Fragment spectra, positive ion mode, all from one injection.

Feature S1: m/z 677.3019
365.1133|25%; 294.1132|26%; 242.1178|64%; 191.1429|25% "C13H19O+"; 166.0863|26%; 127.0387|100% "C6H7O3+"; 109.0281|32% "C6H5O2+"; 103.0386|27% "C4H7O3+"; 97.0281|33% "C5H5O2+"; 85.0281|43% "C4H5O2+"
Identity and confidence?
C31H49O16+; most likely C31H48O16 as [M+H]+. No structure assigned. (p = 0.74). RT 5.6 min.

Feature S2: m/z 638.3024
187.0602|13% "C8H11O5+"; 145.0495|22% "C6H9O4+"; 135.1168|34% "C10H15+"; 127.0389|100% "C6H7O3+"; 109.0283|34% "C6H5O2+"; 103.0389|27% "C4H7O3+"; 99.0438|18% "C5H7O2+"; 97.0283|30% "C5H5O2+"; 93.0697|43% "C7H9+"; 85.0282|46% "C4H5O2+"
What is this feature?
C28H48NO15+; most likely C28H44O15 as [M+NH4]+. No structure assigned. (p = 0.79). RT 5.6 min.

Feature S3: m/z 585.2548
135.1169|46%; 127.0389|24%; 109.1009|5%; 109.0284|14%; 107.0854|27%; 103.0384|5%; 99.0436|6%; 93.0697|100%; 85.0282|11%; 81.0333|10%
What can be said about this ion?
Tentative formulas, best first: C28H41O13+ (score 0.88, explains 96%). If C28H41O13+: peaks explained: 135.1169 C10H15+, 127.0389 C6H7O3+, 109.1009 C8H13+, 109.0284 C6H5O2+, 107.0854 C8H11+, 103.0384 C4H7O3+, 99.0436 C5H7O2+, 93.0697 C7H9+, 85.0282 C4H5O2+, 81.0333 C5H5O+. RT 5.6 min.

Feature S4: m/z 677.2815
450.1651|13% "C24H24N3O6+"; 367.1282|13% "C20H19N2O5+"; 365.1123|36% "C20H17N2O5+"; 339.1335|28% "C19H19N2O4+"; 322.1071|30% "C19H16NO4+"; 305.1134|14% "C15H17N2O5+"; 294.1127|34% "C18H16NO3+"; 242.1175|100% "C15H16NO2+"; 166.0863|39% "C9H12NO2+"; 138.0914|19% "C8H12NO+"
Identity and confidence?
Tentative composition C35H41N4O10+. This ion alone may not settle the call. (p = 0.69). RT 5.6 min.

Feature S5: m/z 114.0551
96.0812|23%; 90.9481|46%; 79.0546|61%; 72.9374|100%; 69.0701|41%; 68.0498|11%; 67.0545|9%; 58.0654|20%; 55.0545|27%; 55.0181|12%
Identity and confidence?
Tentative composition C5H8NO2+. Much of the strong signal is not assigned to this ion. RT 5.8 min.

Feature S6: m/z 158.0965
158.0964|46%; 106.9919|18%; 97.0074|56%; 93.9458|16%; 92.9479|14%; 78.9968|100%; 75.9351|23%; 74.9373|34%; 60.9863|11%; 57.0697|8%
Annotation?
Tentative composition C11H12N+. This ion alone may not settle the call. Much of the strong signal is not assigned to this ion. RT 5.8 min.

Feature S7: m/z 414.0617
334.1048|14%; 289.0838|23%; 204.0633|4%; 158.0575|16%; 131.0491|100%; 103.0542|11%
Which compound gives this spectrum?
Tentative formulas, best first: C18H15F3NO5S+ (score 0.58, explains 100%). The first would be C18H14F3NO5S as [M+H]+. If C18H15F3NO5S+: fragments: 334.1048 C18H15F3NO2+, 289.0838 C17H12F3O+, 204.0633 C9H9F3NO+, 131.0491 C9H7O+, 103.0542 C8H7+. Precursor loses SO3 to 334.1048. RT 5.9 min.

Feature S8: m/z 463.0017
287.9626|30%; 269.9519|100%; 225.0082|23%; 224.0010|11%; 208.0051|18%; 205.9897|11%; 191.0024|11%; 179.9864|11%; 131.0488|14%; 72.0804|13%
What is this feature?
Tentative formulas, best first: C17H11N4O8S2+ (score 0.11, explains 100%). By mass alone: 72.0804 C4H10N+. RT 5.9 min.

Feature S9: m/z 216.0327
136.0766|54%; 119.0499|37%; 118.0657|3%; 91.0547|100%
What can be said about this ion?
Precursor loses SO3 to 136.0766. By mass alone: 91.0547 C7H7+. RT 5.9 min.

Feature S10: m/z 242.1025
151.0027|14%; 140.0343|100% "C6H6NO3+"; 122.0234|14% "C6H4NO2+"; 113.9638|23%; 112.0392|57% "C5H6NO2+"; 94.0286|7% "C5H4NO+"; 90.9475|9%; 79.0176|16% "C5H3O+"; 70.0286|58% "C3H4NO+"; 68.0495|8% "C4H6N+"
Best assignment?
C11H16NO5+; most likely C11H15NO5 as [M+H]+. No structure assigned. Likely class: Carboxylic acids and derivatives. (p = 0.78). RT 6.0 min.
Possible structures for C11H15NO5 [M+H]+ (probability): CCOC(=O)C1NC(=O)C2C(C(=O)OCC)C12 (in silico): 0.05 | diethyl 4-oxo-2,3-dihydro-1H-pyridine-2,6-dicarboxylate, CCOC(=O)C1=CC(=O)CC(C(=O)OCC)N1: 0.03 | CCOC(=O)C1=CC(=O)NC(C(=O)OCC)C1 (in silico): 0.03 | something else: 0.89

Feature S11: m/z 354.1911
205.0862|64% "C12H13O3+"; 187.0753|15% "C12H11O2+"; 177.0917|18% "C11H13O2+"; 163.0754|18% "C10H11O2+"; 159.0806|21% "C11H11O+"; 135.0804|32% "C9H11O+"; 128.1068|9% "C7H14NO+"; 119.0857|9% "C9H11+"; 117.0697|29% "C9H9+"; 86.0962|100% "C5H12N+"
What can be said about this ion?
C18H28NO6+; most likely C18H27NO6 as [M+H]+. No structure assigned. Likely class: Carboxylic acids and derivatives. (p = 0.86). RT 6.0 min.

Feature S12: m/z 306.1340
235.0606|100% "C12H11O5+"; 220.0373|73% "C11H8O5+•"; 192.0423|14% "C10H8O4+•"; 164.0607|5%; 98.0600|36% "C5H8NO+"; 96.8619|5%; 70.0652|12% "C4H8N+"
Identity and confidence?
[M+H]+ of C16H19NO5; a weak lead is COc1c(C=CC(=O)N2CCCC2)cc2c(c1OC)OCO2 or something close to it. (p = 0.51). RT 6.2 min.
Possible structures for C16H19NO5 [M+H]+ (probability): COc1c(C=CC(=O)N2CCCC2)cc2c(c1OC)OCO2: 0.29 | COc1cc(C=CC(=O)N2CCCC2)c(OC)c2c1OCO2: 0.29 | something else: 0.42

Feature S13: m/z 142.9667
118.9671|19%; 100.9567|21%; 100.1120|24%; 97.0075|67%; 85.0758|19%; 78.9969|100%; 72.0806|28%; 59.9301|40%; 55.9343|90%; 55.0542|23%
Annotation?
Precursor loses C2H2O to 100.9567. RT 6.3 min.

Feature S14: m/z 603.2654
193.1601|62%; 175.1497|48%; 135.1178|84%; 127.0397|82% "C6H7O3+"; 119.0864|31% "C9H11+"; 109.1018|61% "C8H13+"; 109.0291|100% "C6H5O2+"; 97.0289|42% "C5H5O2+"; 85.0288|48% "C4H5O2+"; 81.0338|21% "C5H5O+"
What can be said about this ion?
Ion formula C28H43O14+; adduct and structure open. A better scan would help confirm this. (p = 0.97). RT 6.6 min.

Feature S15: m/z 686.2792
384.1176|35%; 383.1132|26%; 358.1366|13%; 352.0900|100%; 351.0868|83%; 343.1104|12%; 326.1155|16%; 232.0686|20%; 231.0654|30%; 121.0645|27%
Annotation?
By mass alone: 121.0645 C8H9O+. RT 6.7 min.

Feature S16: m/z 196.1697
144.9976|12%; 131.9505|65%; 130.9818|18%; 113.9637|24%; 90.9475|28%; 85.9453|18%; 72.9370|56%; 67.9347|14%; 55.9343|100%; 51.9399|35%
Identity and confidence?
Tentative composition C12H22NO+. Much of the strong signal is not assigned to this ion. RT 7.1 min.

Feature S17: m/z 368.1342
343.3169|6%; 265.2374|7%; 239.7924|6%; 220.0247|13% "C10H6NO5+"; 204.0288|12% "C10H6NO4+"; 194.0449|27% "C9H8NO4+"; 177.0186|100% "C9H5O4+"; 149.0236|22% "C8H5O3+"; 121.0281|7% "C7H5O2+"; 117.0405|7%
What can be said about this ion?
Tentative composition C17H22NO8+. (p = 0.71). RT 7.3 min.

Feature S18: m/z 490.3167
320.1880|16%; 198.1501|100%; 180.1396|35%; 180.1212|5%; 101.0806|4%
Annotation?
Tentative composition C28H44NO6+. RT 7.4 min.

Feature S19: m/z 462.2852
291.1956|100% "C18H27O3+"; 273.1850|30% "C18H25O2+"; 211.1330|10% "C12H19O3+"; 193.1217|11% "C12H17O2+"; 145.1008|13% "C11H13+"; 137.0594|34% "C8H9O2+"; 119.0850|13% "C9H11+"; 93.0696|9% "C7H9+"; 81.0695|37% "C6H9+"; 69.0694|10% "C5H9+"
What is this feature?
C26H40NO6+; most likely C26H36O6 as [M+NH4]+. No structure assigned. (p = 0.75). RT 7.4 min.

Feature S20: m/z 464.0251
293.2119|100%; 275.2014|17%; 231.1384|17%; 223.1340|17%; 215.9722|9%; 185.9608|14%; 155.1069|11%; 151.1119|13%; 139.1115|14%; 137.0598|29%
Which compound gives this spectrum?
By mass alone: 155.1069 C9H15O2+, 151.1119 C10H15O+, 139.1115 C9H15O+, 137.0598 C8H9O2+. RT 7.8 min.

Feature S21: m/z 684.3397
526.2318|20% "C31H32N3O5+"; 500.1796|24% "C28H26N3O6+"; 472.1849|18% "C27H26N3O5+"; 421.1750|36% "C24H25N2O5+"; 396.1916|19% "C22H26N3O4+"; 353.1118|31%; 325.1177|89% "C18H17N2O4+"; 257.1282|20% "C15H17N2O2+"; 219.1494|33% "C13H19N2O+"; 120.0807|100% "C8H10N+"
Best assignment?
Tentative composition C38H46N5O7+. (p = 0.54). RT 7.9 min.

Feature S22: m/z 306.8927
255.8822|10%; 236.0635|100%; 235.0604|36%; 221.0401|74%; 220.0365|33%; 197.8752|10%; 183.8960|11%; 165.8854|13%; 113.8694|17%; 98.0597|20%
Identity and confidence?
By mass alone: 98.0597 C5H8NO+. RT 8.0 min.

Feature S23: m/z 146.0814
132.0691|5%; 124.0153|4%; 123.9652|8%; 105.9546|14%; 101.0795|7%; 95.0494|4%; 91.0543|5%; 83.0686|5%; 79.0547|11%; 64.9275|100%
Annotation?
Tentative composition C6H12NO3+. Much of the strong signal is not assigned to this ion. RT 8.1 min.

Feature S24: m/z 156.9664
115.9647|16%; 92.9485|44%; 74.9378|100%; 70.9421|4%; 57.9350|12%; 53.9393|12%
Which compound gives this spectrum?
Likely inorganic or metal-containing ion. (p = 0.80). RT 8.6 min.

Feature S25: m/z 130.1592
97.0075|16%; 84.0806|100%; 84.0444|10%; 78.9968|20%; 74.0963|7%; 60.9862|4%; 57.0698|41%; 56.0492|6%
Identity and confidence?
Tentative composition C8H20N+. Much of the strong signal is not assigned to this ion. RT 8.6 min.

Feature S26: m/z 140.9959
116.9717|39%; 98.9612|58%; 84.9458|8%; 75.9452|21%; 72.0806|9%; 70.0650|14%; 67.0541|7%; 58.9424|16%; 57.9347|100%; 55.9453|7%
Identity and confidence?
Likely inorganic or metal-containing ion. (p = 0.80). RT 8.7 min.

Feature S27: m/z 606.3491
409.2591|65% "C23H37O6+"; 289.1804|100% "C18H25O3+"; 271.1697|33% "C18H23O2+"; 261.1848|26% "C17H25O2+"; 171.1017|41% "C9H15O3+"; 163.0754|58% "C10H11O2+"; 135.0804|53% "C9H11O+"; 125.0959|38% "C8H13O+"; 97.1010|26% "C7H13+"; 81.0697|47% "C6H9+"
Which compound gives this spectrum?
Tentative composition C29H52NO12+. (p = 0.55). RT 9.1 min.

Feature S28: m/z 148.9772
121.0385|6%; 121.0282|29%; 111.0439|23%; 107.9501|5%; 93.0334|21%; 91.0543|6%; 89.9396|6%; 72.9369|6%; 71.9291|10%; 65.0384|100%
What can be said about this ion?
Not annotated. RT 9.2 min.

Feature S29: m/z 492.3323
303.1594|12% "C18H23O4+"; 293.2115|100% "C18H29O3+"; 275.2009|17% "C18H27O2+"; 223.1332|19% "C13H19O3+"; 155.1065|12% "C9H15O2+"; 151.1118|15% "C10H15O+"; 137.0598|20% "C8H9O2+"; 129.1273|11% "C8H17O+"; 109.1011|9% "C8H13+"; 83.0854|29% "C6H11+"
Best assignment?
Tentative composition C28H46NO6+. (p = 0.70). RT 9.4 min.

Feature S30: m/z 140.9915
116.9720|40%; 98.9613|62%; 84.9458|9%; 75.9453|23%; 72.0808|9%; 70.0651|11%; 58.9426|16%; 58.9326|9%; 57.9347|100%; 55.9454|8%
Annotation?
Likely inorganic or metal-containing ion. (p = 0.80). RT 9.5 min.

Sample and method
Organism or sample type: Piper
Mass spectrometer: Orbitrap ID-X
Preparation in this study: Leaf tissue extracted with ethanol/water (75:25); LC-HRMS on Orbitrap ID-X, dd-MS2 acquisition, 1 uL injection.
Run details: material: leaf; extract: ethanol/water 75:25; method: LC-HRMS Orbitrap ID-X, dd-MS2, 1 uL injection
Title: Piper Plants LC-HRMS Screening
Tags: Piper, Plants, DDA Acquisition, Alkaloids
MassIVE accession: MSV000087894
